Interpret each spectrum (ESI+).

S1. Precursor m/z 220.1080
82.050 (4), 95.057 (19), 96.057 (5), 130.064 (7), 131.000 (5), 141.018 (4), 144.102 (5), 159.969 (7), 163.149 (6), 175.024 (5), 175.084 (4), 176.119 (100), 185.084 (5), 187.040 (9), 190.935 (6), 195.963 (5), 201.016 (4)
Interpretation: Ranked ion formulas (unconfirmed): C11H14N3O2+ (score 0.43, explains 43%). Neutral losses: CO2 to 176.119. Eluted at 0.8 min.

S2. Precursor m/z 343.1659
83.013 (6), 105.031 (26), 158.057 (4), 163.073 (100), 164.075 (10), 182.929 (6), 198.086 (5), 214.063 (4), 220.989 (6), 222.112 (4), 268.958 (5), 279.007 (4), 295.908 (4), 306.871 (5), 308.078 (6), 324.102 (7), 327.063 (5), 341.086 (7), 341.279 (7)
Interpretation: Ranked ion formulas (unconfirmed): C19H23N2O4+ (score 0.36, explains 47%); C17H28O5P+ (score 0.08, explains 46%). Low-mass fragments fit 83.013 C4H3O2+. Eluted at 0.8 min.

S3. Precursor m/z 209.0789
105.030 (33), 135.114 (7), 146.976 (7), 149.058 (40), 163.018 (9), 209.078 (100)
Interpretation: Best ion formula, uncertain: C9H14NaO4+. (p = 0.50). Eluted at 1.2 min.

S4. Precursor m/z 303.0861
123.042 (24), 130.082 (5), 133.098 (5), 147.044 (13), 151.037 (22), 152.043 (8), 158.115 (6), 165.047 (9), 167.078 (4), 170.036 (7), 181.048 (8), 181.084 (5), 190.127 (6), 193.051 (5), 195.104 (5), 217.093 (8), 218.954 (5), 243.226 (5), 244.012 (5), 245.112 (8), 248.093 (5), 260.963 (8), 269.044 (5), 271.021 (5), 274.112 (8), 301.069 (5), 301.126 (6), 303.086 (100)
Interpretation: Best ion formula, uncertain: C16H15O6+. Eluted at 2.1 min.

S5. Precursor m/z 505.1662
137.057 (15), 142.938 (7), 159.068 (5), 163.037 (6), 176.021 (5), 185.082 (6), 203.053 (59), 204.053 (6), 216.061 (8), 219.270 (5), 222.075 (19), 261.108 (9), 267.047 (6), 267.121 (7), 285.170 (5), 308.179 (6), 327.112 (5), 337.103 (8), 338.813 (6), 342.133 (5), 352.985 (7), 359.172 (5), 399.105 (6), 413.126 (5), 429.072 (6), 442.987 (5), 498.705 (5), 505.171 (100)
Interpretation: Ranked ion formulas (unconfirmed): C20H29N2O13+ (score 0.09, explains 79%). Eluted at 2.2 min.

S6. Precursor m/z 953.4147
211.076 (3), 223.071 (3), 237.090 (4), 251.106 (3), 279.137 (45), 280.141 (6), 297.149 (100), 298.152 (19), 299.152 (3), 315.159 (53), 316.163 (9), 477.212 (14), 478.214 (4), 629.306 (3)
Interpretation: Best ion formula, uncertain: C50H65O18+. (p = 0.88). Eluted at 2.9 min.
Possible structures for C25H32O9 [2M+H]+ (probability): 0.24 OCC1OC(OC2CCc3ccc(O)c(c3)-c3cc(ccc3O)CCC(O)C2)C(O)C(O)C1O; 0.76 none of these

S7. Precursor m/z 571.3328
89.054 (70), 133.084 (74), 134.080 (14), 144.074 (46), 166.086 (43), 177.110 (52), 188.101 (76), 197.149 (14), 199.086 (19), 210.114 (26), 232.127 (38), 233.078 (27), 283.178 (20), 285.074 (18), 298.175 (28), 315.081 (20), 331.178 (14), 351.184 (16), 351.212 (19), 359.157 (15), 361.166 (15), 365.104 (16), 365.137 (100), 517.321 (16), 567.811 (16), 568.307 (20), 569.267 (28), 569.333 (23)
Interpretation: Low-mass fragments fit 144.074 C5H10N3O2+, 134.080 C5H12NO3+. Eluted at 3.0 min.

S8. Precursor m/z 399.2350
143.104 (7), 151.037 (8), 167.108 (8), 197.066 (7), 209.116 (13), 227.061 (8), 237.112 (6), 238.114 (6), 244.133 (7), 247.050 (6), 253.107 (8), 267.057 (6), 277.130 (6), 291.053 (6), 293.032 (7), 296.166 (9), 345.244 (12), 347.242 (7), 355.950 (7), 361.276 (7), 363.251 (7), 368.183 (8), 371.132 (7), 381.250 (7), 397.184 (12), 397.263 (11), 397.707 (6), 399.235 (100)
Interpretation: Composition C19H36NaO7+; not identified further. Another ion of the same compound would help confirm this. Eluted at 3.3 min.

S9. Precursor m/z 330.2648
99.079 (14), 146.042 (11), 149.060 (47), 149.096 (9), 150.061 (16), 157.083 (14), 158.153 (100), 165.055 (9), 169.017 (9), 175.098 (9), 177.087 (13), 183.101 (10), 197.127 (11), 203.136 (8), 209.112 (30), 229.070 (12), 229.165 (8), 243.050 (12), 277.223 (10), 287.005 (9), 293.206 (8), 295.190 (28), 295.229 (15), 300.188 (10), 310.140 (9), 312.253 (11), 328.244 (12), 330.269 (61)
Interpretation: Ranked ion formulas (unconfirmed): C18H36NO4+ (score 0.84, explains 48%). If right, neutral C18H35NO4, [M+H]+. If C18H36NO4+: fragment formulas: 312.253 C18H34NO3+, 158.153 C9H20NO+, 149.096 C10H13O+, 149.060 C9H9O2+, 146.042 C5H8NO4+, 99.079 C6H11O+. Neutral losses: H2O to 312.253. Eluted at 3.3 min.

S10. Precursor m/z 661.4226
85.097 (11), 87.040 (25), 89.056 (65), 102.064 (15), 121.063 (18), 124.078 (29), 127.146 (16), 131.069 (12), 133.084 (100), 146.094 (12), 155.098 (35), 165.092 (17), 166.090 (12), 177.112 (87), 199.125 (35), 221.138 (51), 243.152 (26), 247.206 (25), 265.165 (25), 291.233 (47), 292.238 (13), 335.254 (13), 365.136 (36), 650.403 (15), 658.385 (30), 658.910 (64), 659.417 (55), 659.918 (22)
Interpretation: Low-mass fragments fit 127.146 C9H19+, 102.064 C3H8N3O+. Eluted at 4.6 min.

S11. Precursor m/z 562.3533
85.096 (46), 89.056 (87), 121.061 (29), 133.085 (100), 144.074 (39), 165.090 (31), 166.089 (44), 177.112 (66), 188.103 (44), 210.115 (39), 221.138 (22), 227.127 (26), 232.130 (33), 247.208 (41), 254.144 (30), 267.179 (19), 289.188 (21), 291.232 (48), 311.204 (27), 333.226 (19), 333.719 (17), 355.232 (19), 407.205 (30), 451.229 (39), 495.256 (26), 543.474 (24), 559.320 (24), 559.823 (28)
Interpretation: Low-mass fragments fit 144.074 C5H10N3O2+. Eluted at 4.7 min.

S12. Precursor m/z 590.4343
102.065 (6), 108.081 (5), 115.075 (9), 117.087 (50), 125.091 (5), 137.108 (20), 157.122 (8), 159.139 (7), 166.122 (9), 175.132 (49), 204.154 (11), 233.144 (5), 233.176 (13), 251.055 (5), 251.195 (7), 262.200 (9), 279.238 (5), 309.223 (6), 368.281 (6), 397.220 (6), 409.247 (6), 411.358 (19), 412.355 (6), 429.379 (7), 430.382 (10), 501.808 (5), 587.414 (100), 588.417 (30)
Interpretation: Low-mass fragments fit 137.108 C8H13N2+, 108.081 C7H10N+. Eluted at 5.4 min.

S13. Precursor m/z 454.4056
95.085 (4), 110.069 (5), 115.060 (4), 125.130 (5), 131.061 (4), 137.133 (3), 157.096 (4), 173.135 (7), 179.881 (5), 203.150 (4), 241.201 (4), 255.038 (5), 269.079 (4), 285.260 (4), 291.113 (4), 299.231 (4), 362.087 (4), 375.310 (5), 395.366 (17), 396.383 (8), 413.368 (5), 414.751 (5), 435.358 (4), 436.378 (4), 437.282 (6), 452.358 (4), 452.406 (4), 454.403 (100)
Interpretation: Low-mass fragments fit 125.130 C9H17+. Eluted at 6.0 min.

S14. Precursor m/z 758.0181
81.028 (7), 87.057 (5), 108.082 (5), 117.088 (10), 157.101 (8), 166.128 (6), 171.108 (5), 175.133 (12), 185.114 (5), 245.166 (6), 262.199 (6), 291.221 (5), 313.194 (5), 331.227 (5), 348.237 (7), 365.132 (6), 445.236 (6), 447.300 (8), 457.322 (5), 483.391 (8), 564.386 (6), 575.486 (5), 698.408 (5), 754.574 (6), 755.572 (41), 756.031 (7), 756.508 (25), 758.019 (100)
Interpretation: Low-mass fragments fit 157.101 C12H13+, 108.082 C7H10N+. Eluted at 6.0 min.

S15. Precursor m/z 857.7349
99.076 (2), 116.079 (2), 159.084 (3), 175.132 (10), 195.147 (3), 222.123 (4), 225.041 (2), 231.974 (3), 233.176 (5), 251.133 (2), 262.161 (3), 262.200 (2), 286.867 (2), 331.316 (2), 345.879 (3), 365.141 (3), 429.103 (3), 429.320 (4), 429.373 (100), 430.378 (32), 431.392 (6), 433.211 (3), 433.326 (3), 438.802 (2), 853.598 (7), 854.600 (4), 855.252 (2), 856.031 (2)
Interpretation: Best ion formula, uncertain: C58H97O4+. A better scan would help confirm this. (p = 0.81). Eluted at 6.1 min.

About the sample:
Sample origin: Homo sapiens
Mass spectrometer: maXis
Run details: material: skin; clinical group: healthy
Data set: DrugMetabolism
